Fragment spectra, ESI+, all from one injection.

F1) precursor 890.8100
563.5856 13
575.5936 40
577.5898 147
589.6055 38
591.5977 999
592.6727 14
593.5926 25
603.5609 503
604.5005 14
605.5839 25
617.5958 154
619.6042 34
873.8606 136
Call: Tentative composition C56H108NO6+. tR 4254 s.

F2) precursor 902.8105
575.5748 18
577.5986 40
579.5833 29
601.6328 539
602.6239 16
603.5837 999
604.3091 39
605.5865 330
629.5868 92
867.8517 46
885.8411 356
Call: The ion is C57H108NO6+. A better scan would help confirm this. tR 4259 s.

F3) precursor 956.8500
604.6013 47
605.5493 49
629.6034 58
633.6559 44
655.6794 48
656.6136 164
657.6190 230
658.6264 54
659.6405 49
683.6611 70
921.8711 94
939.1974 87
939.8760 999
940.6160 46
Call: Tentative composition C61H112NO6+. The selected precursor is its M+2 isotope peak. tR 4257 s.

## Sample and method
Source: Mus musculus
Mass spectrometer: LTQ Orbitrap Velos
Study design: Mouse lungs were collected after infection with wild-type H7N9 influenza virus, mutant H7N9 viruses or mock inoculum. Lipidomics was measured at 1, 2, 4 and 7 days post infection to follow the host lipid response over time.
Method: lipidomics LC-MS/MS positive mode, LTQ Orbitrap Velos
Material: lung
Time: 7 days
Data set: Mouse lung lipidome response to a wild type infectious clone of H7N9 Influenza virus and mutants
